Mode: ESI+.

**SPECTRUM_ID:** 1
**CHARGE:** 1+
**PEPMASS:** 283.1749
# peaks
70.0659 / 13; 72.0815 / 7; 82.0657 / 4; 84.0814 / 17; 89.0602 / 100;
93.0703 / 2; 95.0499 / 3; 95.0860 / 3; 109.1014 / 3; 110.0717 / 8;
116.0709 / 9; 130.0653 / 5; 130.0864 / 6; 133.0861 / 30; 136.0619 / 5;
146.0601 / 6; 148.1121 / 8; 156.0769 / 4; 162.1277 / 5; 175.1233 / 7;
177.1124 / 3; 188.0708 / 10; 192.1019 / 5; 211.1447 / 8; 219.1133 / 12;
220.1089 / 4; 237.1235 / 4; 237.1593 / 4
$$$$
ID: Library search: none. No confident formula. Low-mass fragments fit 148.1121 C10H14N+, 116.0709 C5H10NO2+, 89.0602 C4H9O2+, 84.0814 C5H10N+, 72.0815 C4H10N+, 70.0659 C4H8N+. Possible markers: 89.0602 (polyethylene glycol unit), 84.0814 (lysine or pipecolate immonium). Elutes at 9.5 min.

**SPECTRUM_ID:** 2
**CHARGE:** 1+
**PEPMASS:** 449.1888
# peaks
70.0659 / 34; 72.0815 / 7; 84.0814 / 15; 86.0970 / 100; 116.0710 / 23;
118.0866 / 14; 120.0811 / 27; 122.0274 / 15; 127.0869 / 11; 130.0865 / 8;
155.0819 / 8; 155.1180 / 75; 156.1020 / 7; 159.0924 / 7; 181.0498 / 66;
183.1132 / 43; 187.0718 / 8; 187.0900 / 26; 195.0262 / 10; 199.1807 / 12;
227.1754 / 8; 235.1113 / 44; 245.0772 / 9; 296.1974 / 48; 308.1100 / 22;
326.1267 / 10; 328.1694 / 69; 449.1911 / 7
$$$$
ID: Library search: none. No confident formula. Low-mass fragments fit 159.0924 C10H11N2+, 120.0811 C8H10N+, 118.0866 C5H12NO2+, 116.0710 C5H10NO2+, 86.0970 C5H12N+, 84.0814 C5H10N+, 72.0815 C4H10N+, 70.0659 C4H8N+. Possible markers: 120.0811 (phenylalanine immonium), 86.0970 (leucine or isoleucine immonium), 70.0659 (proline immonium). Elutes at 9.6 min.

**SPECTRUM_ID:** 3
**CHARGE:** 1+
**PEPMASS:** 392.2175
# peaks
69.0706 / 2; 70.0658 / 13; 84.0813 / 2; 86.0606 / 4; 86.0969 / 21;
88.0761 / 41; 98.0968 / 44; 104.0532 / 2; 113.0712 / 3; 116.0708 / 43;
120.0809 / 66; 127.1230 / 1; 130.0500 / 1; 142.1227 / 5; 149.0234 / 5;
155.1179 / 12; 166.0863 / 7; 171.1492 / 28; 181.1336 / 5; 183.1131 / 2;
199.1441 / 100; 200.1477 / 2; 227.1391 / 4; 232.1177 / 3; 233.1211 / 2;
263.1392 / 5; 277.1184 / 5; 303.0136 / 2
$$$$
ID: Best ion formula, uncertain: C20H30N3O5+. Elutes at 9.6 min.
Annotated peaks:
70.0658: C4H8N+
86.0606: C4H8NO+
86.0969: C5H12N+
88.0761: C4H10NO+
98.0968: C6H12N+
116.0708: C5H10NO2+
120.0809: C8H10N+
142.1227: C8H16NO+
149.0234: C8H5O3+
155.1179: C8H15N2O+
166.0863: C9H12NO2+
171.1492: C9H19N2O+
181.1336: C10H17N2O+
199.1441: C10H19N2O2+
263.1392: C14H19N2O3+
277.1184: C14H17N2O4+

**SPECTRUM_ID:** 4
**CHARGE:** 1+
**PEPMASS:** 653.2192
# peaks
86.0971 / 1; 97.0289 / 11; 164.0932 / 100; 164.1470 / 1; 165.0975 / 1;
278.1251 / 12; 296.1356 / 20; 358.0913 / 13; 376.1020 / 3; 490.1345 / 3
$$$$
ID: [M+H]+ of C24H33N10O10P; a weak lead is CN(C)c1ncnc2c1ncn2C1OC(COP(=O)(O)OCC2OC(n3cnc4c(N(C)C)ncnc43)C(O)C2O)C(O)C1O or something close to it. Elutes at 9.6 min.
Possible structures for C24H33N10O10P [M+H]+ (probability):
CN(C)c1ncnc2c1ncn2C1OC(COP(=O)(O)OCC2OC(n3cnc4c(N(C)C)ncnc43)C(O)C2O)C(O)C1O (0.35)
CN(C)c1ncnc2c1ncn2C1OC(COP(=O)(O)OC2C(CO)OC(n3cnc4c(N(C)C)ncnc43)C2O)C(O)C1O (in silico) (0.05)
CN(C)c1ncnc2c1ncn2C1OC(COP(=O)(O)OC2C(O)C(CO)OC2n2cnc3c(N(C)C)ncnc32)C(O)C1O (in silico) (0.05)
none of these (0.55)
Annotated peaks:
97.0289: C5H5O2+

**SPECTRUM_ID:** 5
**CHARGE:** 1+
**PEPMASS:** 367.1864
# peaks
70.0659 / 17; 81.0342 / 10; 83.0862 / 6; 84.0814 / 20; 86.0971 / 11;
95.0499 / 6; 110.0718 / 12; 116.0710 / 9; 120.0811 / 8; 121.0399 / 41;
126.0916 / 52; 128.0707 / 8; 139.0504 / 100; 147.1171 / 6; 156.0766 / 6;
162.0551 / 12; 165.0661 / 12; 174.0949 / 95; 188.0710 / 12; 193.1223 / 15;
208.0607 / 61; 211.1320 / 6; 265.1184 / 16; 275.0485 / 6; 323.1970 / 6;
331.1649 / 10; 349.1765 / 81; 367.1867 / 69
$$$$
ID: Best ion formula, uncertain: C18H27N2O6+. Elutes at 9.6 min.
Annotated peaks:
70.0659: C4H8N+
81.0342: C5H5O+
83.0862: C6H11+
84.0814: C5H10N+
86.0971: C5H12N+
95.0499: C6H7O+
116.0710: C5H10NO2+
120.0811: C8H10N+
121.0399: C6H5N2O+
126.0916: C7H12NO+
128.0707: C6H10NO2+
139.0504: C6H7N2O2+
147.1171: C11H15+
162.0551: C9H8NO2+
165.0661: C8H9N2O2+
188.0710: C11H10NO2+
193.1223: C12H17O2+
208.0607: C10H10NO4+
265.1184: C13H17N2O4+
323.1970: C17H27N2O4+ (loss of CO2)
331.1649: C18H23N2O4+ (loss of 2 H2O)
349.1765: C18H25N2O5+ (loss of H2O)
367.1867: C18H27N2O6+ (precursor)

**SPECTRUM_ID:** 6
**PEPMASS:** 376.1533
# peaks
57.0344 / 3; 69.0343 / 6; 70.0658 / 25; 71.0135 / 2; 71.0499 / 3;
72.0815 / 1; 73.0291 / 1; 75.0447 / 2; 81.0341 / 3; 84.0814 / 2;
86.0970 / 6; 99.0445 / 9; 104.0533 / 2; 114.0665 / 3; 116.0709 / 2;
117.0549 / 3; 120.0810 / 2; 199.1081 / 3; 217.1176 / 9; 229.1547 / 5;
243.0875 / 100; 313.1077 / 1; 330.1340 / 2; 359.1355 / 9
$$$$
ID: Likely formula C15H25N3O6S ([M+H]+, ion C15H26N3O6S+). This scan alone may not settle the call. Elutes at 9.5 min.
Annotated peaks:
69.0343: C4H5O+
70.0658: C4H8N+
86.0970: C5H12N+
99.0445: C5H7O2+
229.1547: C11H21N2O3+
243.0875: C11H15O6+

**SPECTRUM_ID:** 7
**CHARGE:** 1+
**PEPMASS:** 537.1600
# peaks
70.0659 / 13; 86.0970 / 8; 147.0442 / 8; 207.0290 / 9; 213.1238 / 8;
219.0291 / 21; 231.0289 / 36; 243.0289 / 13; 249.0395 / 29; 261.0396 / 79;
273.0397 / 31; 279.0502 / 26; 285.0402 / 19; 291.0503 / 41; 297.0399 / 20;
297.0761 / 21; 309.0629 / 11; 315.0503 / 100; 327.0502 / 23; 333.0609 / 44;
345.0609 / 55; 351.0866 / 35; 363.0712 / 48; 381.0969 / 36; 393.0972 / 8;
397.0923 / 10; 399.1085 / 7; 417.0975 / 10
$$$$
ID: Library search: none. No confident formula. Low-mass fragments fit 86.0970 C5H12N+, 70.0659 C4H8N+. Elutes at 9.6 min.

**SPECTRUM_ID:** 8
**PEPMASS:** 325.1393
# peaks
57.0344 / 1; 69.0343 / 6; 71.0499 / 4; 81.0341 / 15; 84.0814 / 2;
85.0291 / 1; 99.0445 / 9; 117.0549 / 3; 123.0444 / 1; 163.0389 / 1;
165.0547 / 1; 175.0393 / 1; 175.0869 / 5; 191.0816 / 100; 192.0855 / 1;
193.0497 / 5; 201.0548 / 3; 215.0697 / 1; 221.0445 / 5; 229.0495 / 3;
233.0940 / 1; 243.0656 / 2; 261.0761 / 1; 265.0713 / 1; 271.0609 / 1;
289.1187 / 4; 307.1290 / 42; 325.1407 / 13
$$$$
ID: [M+H]+ of C15H20N2O6, probably Quinoxalinedione + 2Methyl +, Cc1cc2[nH]c(=O)c(=O)n(CC(O)C(O)C(O)CO)c2cc1C. Class: Diazanaphthalenes. Elutes at 9.6 min.
Possible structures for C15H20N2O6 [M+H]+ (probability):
Quinoxalinedione + 2Methyl +, Cc1cc2[nH]c(=O)c(=O)n(CC(O)C(O)C(O)CO)c2cc1C (0.83)
none of these (0.17)
Annotated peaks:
69.0343: C4H5O+
81.0341: C5H5O+
99.0445: C5H7O2+
175.0869: C10H11N2O+
191.0816: C10H11N2O2+ from *n1c(=O)c(=O)[nH]c2cc(C)c(C)cc21
193.0497: C10H9O4+
221.0445: C11H9O5+
307.1290: C15H19N2O5+ (loss of H2O)
325.1407: C15H21N2O6+ (precursor)

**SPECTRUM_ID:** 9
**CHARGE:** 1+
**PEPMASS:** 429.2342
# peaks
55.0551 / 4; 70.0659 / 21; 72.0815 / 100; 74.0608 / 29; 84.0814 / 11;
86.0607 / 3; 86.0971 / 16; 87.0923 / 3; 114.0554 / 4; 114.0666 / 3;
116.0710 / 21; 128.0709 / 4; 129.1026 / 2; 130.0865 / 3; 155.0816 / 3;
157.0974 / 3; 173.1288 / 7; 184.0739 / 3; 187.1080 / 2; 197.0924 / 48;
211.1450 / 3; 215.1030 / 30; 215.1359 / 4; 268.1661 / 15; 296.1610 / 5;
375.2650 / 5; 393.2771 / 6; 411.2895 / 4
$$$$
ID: Likely formula C19H32N4O7 ([M+H]+, ion C19H33N4O7+). Elutes at 9.5 min.
Annotated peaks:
70.0659: C4H8N+
72.0815: C4H10N+
74.0608: C3H8NO+
84.0814: C5H10N+
86.0971: C5H12N+
116.0710: C5H10NO2+
128.0709: C6H10NO2+
173.1288: C8H17N2O2+
197.0924: C9H13N2O3+
215.1030: C9H15N2O4+
268.1661: C13H22N3O3+
296.1610: C14H22N3O4+

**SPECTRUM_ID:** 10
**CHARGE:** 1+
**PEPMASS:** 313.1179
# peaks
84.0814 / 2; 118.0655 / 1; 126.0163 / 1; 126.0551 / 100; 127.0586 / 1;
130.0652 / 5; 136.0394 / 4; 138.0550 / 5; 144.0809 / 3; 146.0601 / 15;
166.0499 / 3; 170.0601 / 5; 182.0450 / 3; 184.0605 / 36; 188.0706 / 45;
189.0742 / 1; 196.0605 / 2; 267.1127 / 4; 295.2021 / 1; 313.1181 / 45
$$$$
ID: [M+H]+ of C17H16N2O4; best candidate, uncertain: Calipyridone C, Cc1cc(O)cc(=O)n1C(Cc1c[nH]c2ccccc12)C(=O)O. Elutes at 9.6 min.
Possible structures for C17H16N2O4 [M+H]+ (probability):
Calipyridone C, Cc1cc(O)cc(=O)n1C(Cc1c[nH]c2ccccc12)C(=O)O (0.52)
none of these (0.48)
Annotated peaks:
126.0551: C6H8NO2+
130.0652: C9H8N+
136.0394: C7H6NO2+
138.0550: C7H8NO2+
146.0601: C9H8NO+
170.0601: C11H8NO+
184.0605: C8H10NO4+
188.0706: C11H10NO2+
313.1181: C17H17N2O4+ (precursor)

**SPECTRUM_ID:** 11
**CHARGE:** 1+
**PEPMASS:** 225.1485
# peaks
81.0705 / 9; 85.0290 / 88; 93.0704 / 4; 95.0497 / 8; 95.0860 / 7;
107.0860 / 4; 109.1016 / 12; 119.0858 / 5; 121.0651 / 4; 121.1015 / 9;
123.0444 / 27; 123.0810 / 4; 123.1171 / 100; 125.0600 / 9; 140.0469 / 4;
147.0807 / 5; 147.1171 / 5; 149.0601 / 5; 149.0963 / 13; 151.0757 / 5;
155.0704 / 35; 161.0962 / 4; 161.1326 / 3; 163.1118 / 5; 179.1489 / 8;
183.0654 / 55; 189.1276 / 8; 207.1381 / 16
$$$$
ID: Likely formula C13H20O3 ([M+H]+, ion C13H21O3+). Elutes at 9.6 min.
Annotated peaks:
81.0705: C6H9+
85.0290: C4H5O2+
93.0704: C7H9+
95.0497: C6H7O+
95.0860: C7H11+
109.1016: C8H13+
119.0858: C9H11+
121.0651: C8H9O+
121.1015: C9H13+
123.0444: C7H7O2+
123.1171: C9H15+
125.0600: C7H9O2+
147.0807: C10H11O+ (loss of C3H10O2)
147.1171: C11H15+ (loss of C2H6O3)
149.0963: C10H13O+ (loss of C3H8O2)
151.0757: C9H11O2+ (loss of C4H10O)
155.0704: C8H11O3+ (loss of C5H10)
161.0962: C11H13O+ (loss of C2H8O2)
163.1118: C11H15O+ (loss of C2H6O2)
189.1276: C13H17O+ (loss of 2 H2O)
207.1381: C13H19O2+ (loss of H2O)

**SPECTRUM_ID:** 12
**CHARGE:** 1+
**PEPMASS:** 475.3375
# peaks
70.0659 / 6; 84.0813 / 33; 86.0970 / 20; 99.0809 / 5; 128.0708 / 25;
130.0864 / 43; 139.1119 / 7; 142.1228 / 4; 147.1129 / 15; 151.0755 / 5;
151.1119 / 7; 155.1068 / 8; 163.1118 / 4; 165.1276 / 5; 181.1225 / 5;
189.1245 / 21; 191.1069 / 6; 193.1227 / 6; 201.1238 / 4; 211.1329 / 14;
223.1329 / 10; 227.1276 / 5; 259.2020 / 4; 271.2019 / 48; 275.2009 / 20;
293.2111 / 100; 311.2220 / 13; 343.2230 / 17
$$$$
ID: Best ion formula, uncertain: C24H47N2O7+. Elutes at 9.5 min.
Annotated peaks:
70.0659: C4H8N+
84.0813: C5H10N+
86.0970: C5H12N+
99.0809: C6H11O+
128.0708: C6H10NO2+
130.0864: C6H12NO2+
139.1119: C9H15O+
142.1228: C8H16NO+
147.1129: C6H15N2O2+
151.0755: C9H11O2+
151.1119: C10H15O+
155.1068: C9H15O2+
163.1118: C11H15O+
165.1276: C11H17O+
181.1225: C11H17O2+
189.1245: C8H17N2O3+
191.1069: C12H15O2+
193.1227: C12H17O2+
201.1238: C9H17N2O3+
211.1329: C12H19O3+
223.1329: C13H19O3+
227.1276: C12H19O4+
259.2020: C13H27N2O3+
271.2019: C14H27N2O3+
311.2220: C18H31O4+
343.2230: C17H31N2O5+

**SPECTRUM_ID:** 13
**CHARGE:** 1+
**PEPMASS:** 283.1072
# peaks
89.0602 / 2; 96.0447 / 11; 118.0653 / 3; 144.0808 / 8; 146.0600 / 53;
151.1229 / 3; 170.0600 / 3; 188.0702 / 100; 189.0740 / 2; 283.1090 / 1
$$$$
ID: Ion formula C16H15N2O3+; adduct and structure open. Elutes at 9.5 min.

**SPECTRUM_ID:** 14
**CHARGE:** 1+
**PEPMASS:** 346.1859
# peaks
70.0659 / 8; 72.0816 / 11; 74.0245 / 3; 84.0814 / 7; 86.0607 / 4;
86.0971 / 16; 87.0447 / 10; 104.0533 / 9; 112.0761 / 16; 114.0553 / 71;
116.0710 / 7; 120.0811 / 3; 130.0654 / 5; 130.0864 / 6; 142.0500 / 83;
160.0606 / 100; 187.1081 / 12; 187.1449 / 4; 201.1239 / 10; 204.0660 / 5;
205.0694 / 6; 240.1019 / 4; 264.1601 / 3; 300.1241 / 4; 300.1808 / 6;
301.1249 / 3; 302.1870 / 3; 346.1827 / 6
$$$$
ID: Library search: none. No confident formula. Low-mass fragments fit 142.0500 C6H8NO3+, 116.0710 C5H10NO2+, 114.0553 C5H8NO2+, 87.0447 C4H7O2+, 86.0971 C5H12N+, 84.0814 C5H10N+, 72.0816 C4H10N+, 70.0659 C4H8N+. Possible markers: 86.0971 (leucine or isoleucine immonium). Elutes at 9.5 min.

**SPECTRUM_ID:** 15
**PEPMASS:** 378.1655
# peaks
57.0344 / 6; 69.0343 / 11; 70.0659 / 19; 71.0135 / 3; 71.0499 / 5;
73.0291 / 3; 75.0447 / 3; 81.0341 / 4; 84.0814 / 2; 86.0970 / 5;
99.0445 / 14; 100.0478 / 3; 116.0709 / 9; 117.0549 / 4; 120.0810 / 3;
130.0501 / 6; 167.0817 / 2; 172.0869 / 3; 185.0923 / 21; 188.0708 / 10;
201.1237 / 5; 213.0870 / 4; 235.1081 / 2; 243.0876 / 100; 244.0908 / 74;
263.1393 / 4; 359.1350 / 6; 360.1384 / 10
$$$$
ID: Best ion formula, uncertain: C18H24N3O6+. Elutes at 9.5 min.
Possible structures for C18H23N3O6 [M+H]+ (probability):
Asp-Phe-Pro, NC(CC(=O)O)C(=O)NC(Cc1ccccc1)C(=O)N1CCCC1C(=O)O (0.30)
none of these (0.70)
Annotated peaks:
57.0344: C3H5O+
69.0343: C4H5O+
70.0659: C4H8N+
71.0499: C4H7O+
81.0341: C5H5O+
86.0970: C5H12N+
99.0445: C5H7O2+
116.0709: C5H10NO2+
117.0549: C5H9O3+
130.0501: C5H8NO3+
185.0923: C8H13N2O3+
188.0708: C11H10NO2+
201.1237: C9H17N2O3+
213.0870: C9H13N2O4+
243.0876: C11H15O6+
263.1393: C14H19N2O3+

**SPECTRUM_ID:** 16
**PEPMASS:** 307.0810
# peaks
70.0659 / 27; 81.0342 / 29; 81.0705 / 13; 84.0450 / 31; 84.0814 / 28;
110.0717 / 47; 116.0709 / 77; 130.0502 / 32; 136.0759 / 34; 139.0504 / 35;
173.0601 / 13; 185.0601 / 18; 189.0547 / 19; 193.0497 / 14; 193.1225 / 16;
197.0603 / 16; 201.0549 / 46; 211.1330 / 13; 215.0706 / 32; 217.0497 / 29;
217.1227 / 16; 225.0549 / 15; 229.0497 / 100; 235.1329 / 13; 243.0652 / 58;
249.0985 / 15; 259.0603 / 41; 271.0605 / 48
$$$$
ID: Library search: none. No confident formula. Losses from the precursor: 2 H2O to 271.0605, CH2O2 + H2O to 243.0652. Low-mass fragments fit 139.0504 C6H7N2O2+, 130.0502 C5H8NO3+, 116.0709 C5H10NO2+, 84.0814 C5H10N+, 84.0450 C4H6NO+, 81.0705 C6H9+, 81.0342 C5H5O+, 70.0659 C4H8N+. Possible markers: 84.0814 (lysine or pipecolate immonium), 84.0450 (glutamate or glutamine fragment), 70.0659 (proline immonium). Elutes at 9.6 min.

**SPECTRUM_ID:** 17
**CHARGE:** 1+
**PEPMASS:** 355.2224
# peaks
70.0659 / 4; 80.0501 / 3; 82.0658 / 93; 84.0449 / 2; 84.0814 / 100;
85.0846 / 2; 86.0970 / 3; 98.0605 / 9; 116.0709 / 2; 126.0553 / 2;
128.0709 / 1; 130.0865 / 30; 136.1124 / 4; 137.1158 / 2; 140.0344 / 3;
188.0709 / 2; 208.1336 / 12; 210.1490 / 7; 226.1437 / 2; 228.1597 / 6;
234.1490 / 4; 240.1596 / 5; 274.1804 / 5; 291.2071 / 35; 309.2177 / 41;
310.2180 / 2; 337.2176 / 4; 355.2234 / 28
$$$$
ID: Ion formula C18H31N2O5+; adduct and structure open. This scan alone may not settle the call. Elutes at 9.6 min.
Annotated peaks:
82.0658: C5H8N+
84.0814: C5H10N+
98.0605: C5H8NO+
130.0865: C6H12NO2+
136.1124: C9H14N+
208.1336: C12H18NO2+
210.1490: C12H20NO2+
228.1597: C12H22NO3+
240.1596: C13H22NO3+
274.1804: C17H24NO2+ (loss of CH7NO3)
291.2071: C17H27N2O2+ (loss of CH2O2 + H2O)
309.2177: C17H29N2O3+ (loss of CH2O2)
355.2234: C18H31N2O5+ (precursor)

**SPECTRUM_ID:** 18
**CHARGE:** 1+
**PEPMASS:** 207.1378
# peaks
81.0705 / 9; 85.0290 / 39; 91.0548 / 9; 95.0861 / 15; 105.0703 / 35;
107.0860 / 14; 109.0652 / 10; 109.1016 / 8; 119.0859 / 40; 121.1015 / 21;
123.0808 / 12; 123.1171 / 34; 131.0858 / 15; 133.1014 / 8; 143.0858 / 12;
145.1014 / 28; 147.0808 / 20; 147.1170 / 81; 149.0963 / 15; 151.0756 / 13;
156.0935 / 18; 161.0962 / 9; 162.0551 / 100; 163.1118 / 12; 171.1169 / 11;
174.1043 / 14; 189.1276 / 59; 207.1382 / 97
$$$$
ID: Ion formula C13H19O2+; adduct and structure open. Elutes at 9.6 min.
Annotated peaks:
81.0705: C6H9+
85.0290: C4H5O2+
91.0548: C7H7+
95.0861: C7H11+
105.0703: C8H9+
107.0860: C8H11+
109.0652: C7H9O+ (loss of C6H10O)
109.1016: C8H13+ (loss of C5H6O2)
119.0859: C9H11+ (loss of C4H8O2)
121.1015: C9H13+ (loss of C4H6O2)
123.0808: C8H11O+ (loss of C5H8O)
123.1171: C9H15+ (loss of C4H4O2)
131.0858: C10H11+ (loss of C3H8O2)
133.1014: C10H13+ (loss of C3H6O2)
143.0858: C11H11+ (loss of C2H8O2)
145.1014: C11H13+ (loss of C2H6O2)
147.0808: C10H11O+ (loss of C3H8O)
147.1170: C11H15+ (loss of C2H4O2)
149.0963: C10H13O+ (loss of C3H6O)
151.0756: C9H11O2+ (loss of C4H8)
156.0935: C12H12+•
161.0962: C11H13O+ (loss of C2H6O)
163.1118: C11H15O+ (loss of C2H4O)
171.1169: C13H15+ (loss of 2 H2O)
174.1043: C12H14O+•
189.1276: C13H17O+ (loss of H2O)
207.1382: C13H19O2+ (precursor)

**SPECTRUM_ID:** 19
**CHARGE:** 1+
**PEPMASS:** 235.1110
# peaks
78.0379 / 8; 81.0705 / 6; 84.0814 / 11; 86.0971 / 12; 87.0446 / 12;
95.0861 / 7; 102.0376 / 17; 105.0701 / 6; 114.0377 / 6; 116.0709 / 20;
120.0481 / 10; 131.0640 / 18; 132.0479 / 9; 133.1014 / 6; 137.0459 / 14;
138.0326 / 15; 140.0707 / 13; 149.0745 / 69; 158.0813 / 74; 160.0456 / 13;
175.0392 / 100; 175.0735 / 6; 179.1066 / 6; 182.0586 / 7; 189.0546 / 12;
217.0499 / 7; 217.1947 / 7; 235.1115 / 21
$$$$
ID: Likely formula C9H18N2O3S ([M+H]+, ion C9H19N2O3S+). This scan alone may not settle the call. Elutes at 9.5 min.
Possible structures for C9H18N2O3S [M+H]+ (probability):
CC(O)CC(=O)NCCC(=O)NCCS (in silico) (0.11)
none of these (0.89)
Annotated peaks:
78.0379: C2H8NS+
81.0705: C6H9+
84.0814: C5H10N+
86.0971: C5H12N+
87.0446: C4H7O2+
95.0861: C7H11+
102.0376: C4H8NS+
105.0701: C8H9+
114.0377: C5H8NS+
116.0709: C5H10NO2+
120.0481: C4H10NOS+
131.0640: C5H11N2S+
132.0479: C5H10NOS+
140.0707: C7H10NO2+ (loss of C2H9NOS)
149.0745: C5H13N2OS+ (loss of C4H6O2)
158.0813: C7H12NO3+ (loss of C2H7NS)
235.1115: C9H19N2O3S+ (precursor)

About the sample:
Species: Mus musculus
Mass spectrometer: Q-Exactive
Study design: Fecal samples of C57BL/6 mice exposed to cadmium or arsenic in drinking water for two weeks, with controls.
Method: nanoLC Q-Exactive positive DDA
Medium: drinking water
Strain: C57BL/6
Material: feces
Time: 2 weeks exposure
Dataset: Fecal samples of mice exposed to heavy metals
